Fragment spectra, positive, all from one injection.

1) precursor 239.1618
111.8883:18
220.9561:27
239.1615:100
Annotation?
Best ion formula, uncertain: C12H24NaO3+. Another ion of the same compound would help confirm this. It comes off at 2075 s.

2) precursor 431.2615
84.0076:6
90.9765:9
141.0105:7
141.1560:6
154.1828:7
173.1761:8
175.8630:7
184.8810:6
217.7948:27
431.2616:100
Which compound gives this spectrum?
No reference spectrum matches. Formula: undetermined. Small ions: 173.1761 C8H21N4+, 84.0076 C3H2NO2+. It comes off at 2066 s.

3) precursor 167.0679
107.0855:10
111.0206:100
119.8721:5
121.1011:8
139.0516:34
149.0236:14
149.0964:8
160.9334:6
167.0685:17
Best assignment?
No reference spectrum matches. Formula: undetermined. It comes off at 2065 s.

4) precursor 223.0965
122.0804:7
149.0235:100 = C8H5O3+ (C4H10O lost)
177.0550:24 = C10H9O3+ (C2H6O lost)
223.0946:24 = C12H15O4+ precursor
What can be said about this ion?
[M+H]+ of C12H14O4; best candidate, uncertain: Diethyl phthalate, CCOC(=O)c1ccccc1C(=O)OCC. Likely class: Benzene and substituted derivatives. Confidence 0.54. It comes off at 2056 s.
Possible structures for C12H14O4 [M+H]+ (probability): Diethyl phthalate, CCOC(=O)c1ccccc1C(=O)OCC, p=54% | Monobutyl phthalate, CCCCOC(=O)c1ccccc1C(=O)O, p=6% | not listed, p=40%

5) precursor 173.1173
67.0544:61 = C5H7+
69.0699:13 = C5H9+
71.0492:24 = C4H7O+
81.0700:15 = C6H9+ (C3H8O3 lost)
85.0648:16 = C5H9O+ (C4H8O2 lost)
89.0597:16 = C4H9O2+ (C5H8O lost)
90.9476:20
95.0492:21 = C6H7O+ (C3H10O2 lost)
95.0856:77 = C7H11+ (C2H6O3 lost)
108.9584:15
109.1013:94 = C8H13+ (CH2O2 + H2O lost)
113.0597:39 = C6H9O2+ (C3H8O lost)
113.0963:14 = C7H13O+ (C2H4O2 lost)
117.0912:27 = C6H13O2+ (C3H4O lost)
119.9511:23
126.9720:14
127.1119:19 = C8H15O+ (CH2O2 lost)
131.9509:23
137.0963:22 = C9H13O+ (2 H2O lost)
143.9747:13
144.9828:31
149.9406:17
149.9615:100
150.0143:36
155.0704:28
155.1067:42 = C9H15O2+ (H2O lost)
167.9721:92
173.1175:20 = C9H17O3+ precursor
What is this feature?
Ion C9H17O3+, likely [M+H]+ of C9H16O3; structure open. Confidence 0.97. It comes off at 2124 s.

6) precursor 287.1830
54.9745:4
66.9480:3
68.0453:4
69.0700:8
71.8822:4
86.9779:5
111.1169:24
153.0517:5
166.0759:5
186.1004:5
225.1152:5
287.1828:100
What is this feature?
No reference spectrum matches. Formula: undetermined. Small ions: 111.1169 C8H15+, 69.0700 C5H9+. It comes off at 2076 s.

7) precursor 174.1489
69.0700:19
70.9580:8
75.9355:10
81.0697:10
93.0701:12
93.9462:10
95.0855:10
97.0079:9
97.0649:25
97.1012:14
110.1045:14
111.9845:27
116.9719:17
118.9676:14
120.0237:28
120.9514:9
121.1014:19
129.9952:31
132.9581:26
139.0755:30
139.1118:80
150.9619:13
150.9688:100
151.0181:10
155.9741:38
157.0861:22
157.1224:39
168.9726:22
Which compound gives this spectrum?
Ion C9H20NO2+, likely [M+NH4]+ of C9H16O2; structure open. Some main peaks are unassigned, so the spectrum may be mixed. It comes off at 2100 s.

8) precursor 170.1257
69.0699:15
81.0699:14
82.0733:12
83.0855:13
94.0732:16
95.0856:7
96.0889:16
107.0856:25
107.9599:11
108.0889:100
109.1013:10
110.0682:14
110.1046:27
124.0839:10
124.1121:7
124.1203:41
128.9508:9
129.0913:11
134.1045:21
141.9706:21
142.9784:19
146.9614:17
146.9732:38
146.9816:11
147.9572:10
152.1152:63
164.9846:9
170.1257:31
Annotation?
Ion formula C10H17O2+; adduct and structure open. What was isolated is the M+1 isotope of that ion. It comes off at 2147 s.

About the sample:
Method: laboratory 24
Run type: pooled QC
Study: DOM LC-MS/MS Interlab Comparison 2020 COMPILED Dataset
